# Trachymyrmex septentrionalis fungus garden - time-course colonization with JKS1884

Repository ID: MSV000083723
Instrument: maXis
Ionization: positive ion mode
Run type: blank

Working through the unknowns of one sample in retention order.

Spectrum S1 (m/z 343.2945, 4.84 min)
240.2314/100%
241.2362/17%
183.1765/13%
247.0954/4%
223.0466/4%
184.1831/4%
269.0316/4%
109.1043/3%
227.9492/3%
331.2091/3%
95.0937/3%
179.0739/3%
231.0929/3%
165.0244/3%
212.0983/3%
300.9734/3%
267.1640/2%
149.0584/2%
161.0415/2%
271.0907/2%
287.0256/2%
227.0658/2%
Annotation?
The ion is C19H39N2O3+. A better scan would help confirm this.

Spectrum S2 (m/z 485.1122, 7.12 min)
485.1105/100% "C23H21F3N2NaO3S+ precursor"
225.0507/17%
301.0612/10%
223.0669/9%
226.0447/8%
224.0653/7%
227.0355/5%
299.0631/5%
302.0563/5%
228.0484/4%
287.0225/4%
256.2653/4%
303.0637/4%
283.0494/3%
438.2365/3%
141.0173/3%
190.0777/2%
356.0718/2%
141.0769/2%
412.0939/2%
177.1263/2%
274.1268/2%
345.0090/2% "C17H6F3NO2S+•"
227.1909/2%
289.1634/2%
411.0939/2%
209.1633/2%
183.9810/2%
229.1333/2%
298.1463/2% "C18H20NO3+"
Which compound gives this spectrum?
Best ion formula, uncertain: C23H21F3N2NaO3S+. This ion alone may not settle the call. Confidence 0.90.

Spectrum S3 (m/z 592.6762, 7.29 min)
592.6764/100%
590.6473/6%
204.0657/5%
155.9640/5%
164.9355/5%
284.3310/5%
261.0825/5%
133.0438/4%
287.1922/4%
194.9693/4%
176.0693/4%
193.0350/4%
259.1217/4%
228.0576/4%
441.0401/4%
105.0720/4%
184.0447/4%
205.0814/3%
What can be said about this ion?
Best ion formula, uncertain: C41H86N+. A better scan would help confirm this.

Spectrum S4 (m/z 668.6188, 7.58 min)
283.2629/100% "C18H35O2+"
622.0302/95%
311.2941/55% "C20H39O2+"
623.0390/26%
540.0026/19%
668.6202/17% "C41H82NO5+ precursor"
312.3056/14%
284.2617/13% "C17H34NO2+"
395.1617/11%
558.0111/10%
477.9935/9%
415.9675/8%
379.0482/7%
142.9576/7%
621.9182/7%
167.9419/6%
290.0115/6%
399.2130/6%
233.0711/6%
624.0317/6%
247.0730/5%
523.2409/5%
252.1582/5%
305.2457/5%
193.0406/5%
166.1385/5%
204.0471/5%
423.2003/5%
What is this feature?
Best ion formula, uncertain: C41H82NO5+. Confidence 0.88.

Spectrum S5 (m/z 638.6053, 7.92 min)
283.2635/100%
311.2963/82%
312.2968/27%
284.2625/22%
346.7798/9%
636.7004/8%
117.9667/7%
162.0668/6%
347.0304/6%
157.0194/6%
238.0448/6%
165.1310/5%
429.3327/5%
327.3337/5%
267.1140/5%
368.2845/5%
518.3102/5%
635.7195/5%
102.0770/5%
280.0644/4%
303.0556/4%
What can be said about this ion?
Candidate ion formulas, none certain: C40H80NO4+ (28% of fragment height).

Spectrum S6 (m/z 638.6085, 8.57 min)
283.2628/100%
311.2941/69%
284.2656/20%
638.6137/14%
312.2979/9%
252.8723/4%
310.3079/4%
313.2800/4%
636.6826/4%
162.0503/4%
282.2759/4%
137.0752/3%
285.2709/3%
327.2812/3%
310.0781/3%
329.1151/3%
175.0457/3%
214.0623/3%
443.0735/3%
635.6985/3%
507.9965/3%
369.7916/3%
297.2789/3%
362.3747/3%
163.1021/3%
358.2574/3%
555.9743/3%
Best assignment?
Candidate ion formulas, none certain: C40H80NO4+ (43% of fragment height). If C40H80NO4+: fragments: 311.2941 C20H39O2+, 283.2628 C18H35O2+.

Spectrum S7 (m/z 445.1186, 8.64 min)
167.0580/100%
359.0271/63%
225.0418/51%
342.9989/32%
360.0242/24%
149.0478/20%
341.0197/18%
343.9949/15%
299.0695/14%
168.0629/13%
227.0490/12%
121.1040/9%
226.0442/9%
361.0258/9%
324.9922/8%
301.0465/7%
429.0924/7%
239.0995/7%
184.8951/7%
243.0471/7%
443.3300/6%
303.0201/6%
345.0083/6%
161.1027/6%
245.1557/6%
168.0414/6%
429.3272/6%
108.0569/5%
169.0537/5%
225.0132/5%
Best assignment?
Reads as siloxane background ion. Confidence 0.95.

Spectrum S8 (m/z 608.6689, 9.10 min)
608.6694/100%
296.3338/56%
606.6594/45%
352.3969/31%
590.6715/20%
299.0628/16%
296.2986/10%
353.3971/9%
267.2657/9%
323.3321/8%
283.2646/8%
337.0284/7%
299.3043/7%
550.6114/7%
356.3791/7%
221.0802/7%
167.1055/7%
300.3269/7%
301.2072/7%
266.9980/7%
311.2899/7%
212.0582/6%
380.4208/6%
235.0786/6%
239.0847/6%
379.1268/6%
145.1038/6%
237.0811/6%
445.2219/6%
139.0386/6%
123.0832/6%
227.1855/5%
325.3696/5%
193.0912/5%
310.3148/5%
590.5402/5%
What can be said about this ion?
Best ion formula, uncertain: C41H86NO+.

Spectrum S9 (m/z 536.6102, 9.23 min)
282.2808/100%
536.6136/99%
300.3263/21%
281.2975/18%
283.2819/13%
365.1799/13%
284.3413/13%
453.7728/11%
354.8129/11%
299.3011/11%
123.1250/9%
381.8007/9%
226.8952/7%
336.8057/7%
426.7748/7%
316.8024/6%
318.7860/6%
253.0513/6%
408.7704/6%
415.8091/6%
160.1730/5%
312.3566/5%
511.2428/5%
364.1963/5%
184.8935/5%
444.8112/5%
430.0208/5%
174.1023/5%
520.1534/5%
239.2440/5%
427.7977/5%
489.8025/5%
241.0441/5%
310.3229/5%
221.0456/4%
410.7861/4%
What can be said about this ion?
Best ion formula, uncertain: C37H78N+. A better scan would help confirm this. Some main peaks are unassigned, so the spectrum may be mixed.

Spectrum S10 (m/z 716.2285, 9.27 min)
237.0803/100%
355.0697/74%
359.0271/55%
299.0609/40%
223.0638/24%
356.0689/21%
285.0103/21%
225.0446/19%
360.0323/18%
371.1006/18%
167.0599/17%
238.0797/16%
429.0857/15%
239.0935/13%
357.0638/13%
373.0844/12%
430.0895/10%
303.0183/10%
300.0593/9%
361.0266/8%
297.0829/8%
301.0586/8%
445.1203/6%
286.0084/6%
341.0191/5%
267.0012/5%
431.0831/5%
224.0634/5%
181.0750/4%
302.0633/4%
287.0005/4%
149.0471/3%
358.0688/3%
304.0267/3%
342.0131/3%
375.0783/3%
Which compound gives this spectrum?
Reads as siloxane background ion. Confidence 0.95.

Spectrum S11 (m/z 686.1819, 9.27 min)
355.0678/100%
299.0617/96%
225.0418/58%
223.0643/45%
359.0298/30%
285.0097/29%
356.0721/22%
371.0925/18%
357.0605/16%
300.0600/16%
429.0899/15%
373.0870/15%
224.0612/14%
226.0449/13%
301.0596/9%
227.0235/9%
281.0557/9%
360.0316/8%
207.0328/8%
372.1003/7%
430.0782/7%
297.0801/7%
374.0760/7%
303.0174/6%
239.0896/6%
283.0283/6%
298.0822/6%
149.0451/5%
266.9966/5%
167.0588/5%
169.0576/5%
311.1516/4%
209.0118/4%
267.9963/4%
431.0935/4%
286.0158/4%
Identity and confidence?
Reads as siloxane background ion. A better scan would help confirm this. Confidence 0.93.

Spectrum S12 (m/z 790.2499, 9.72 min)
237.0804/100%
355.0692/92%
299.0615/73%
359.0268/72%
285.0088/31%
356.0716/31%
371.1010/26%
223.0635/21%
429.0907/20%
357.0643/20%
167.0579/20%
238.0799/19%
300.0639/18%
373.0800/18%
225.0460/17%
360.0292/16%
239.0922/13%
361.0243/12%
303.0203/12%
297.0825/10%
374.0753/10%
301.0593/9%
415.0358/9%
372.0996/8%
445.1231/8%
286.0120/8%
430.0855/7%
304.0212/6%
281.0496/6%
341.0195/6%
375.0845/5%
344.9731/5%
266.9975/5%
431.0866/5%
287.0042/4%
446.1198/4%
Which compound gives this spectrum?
Reads as siloxane background ion. Confidence 0.95.

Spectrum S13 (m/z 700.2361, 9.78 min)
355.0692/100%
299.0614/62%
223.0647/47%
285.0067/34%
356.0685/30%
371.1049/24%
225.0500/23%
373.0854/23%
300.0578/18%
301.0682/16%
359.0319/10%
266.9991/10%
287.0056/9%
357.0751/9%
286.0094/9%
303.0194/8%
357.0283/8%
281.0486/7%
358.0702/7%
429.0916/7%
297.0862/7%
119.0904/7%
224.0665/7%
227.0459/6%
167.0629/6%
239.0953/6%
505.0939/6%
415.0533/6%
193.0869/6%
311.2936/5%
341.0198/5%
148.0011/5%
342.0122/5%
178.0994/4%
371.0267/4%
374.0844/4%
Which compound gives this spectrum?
Reads as siloxane background ion. Confidence 0.95.

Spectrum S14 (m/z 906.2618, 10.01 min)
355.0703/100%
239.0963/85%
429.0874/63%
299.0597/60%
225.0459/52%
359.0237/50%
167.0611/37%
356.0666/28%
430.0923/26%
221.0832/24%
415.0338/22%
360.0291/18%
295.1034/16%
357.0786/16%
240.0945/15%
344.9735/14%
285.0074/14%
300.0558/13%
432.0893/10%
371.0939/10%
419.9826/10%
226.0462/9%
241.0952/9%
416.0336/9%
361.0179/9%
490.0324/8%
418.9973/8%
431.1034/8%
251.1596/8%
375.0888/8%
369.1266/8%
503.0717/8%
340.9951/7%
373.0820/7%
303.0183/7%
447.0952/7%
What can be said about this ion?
Reads as siloxane background ion. Confidence 0.95.

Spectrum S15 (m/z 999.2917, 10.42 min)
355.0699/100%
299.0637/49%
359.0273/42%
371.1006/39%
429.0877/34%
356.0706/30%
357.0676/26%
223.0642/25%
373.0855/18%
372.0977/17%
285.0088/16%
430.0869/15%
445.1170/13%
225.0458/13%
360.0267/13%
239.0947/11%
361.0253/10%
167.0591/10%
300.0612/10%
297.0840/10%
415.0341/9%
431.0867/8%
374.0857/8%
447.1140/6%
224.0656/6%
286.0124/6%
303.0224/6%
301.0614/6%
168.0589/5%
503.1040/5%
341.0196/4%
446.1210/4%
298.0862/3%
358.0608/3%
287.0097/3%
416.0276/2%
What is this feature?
Reads as siloxane background ion. Confidence 0.95.

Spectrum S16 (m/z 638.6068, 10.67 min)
283.2648/100% "C18H35O2+"
311.2961/91% "C20H39O2+"
284.2680/26%
312.2975/26%
638.6087/19% "C40H80NO4+ precursor"
356.3909/11% "C23H50NO+"
311.2351/11%
285.2668/8%
313.2958/7%
340.3340/7%
635.7366/6%
296.3289/6%
327.3294/6% "C21H43O2+"
352.4079/6%
356.3463/6%
357.3928/5%
283.2125/5%
357.3605/5%
287.0566/5%
636.6907/5%
505.2928/5%
535.6167/5%
241.1023/4%
138.1453/4%
284.2121/4%
384.4320/4%
536.9680/4%
Annotation?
Best ion formula, uncertain: C40H80NO4+. Confidence 0.85.
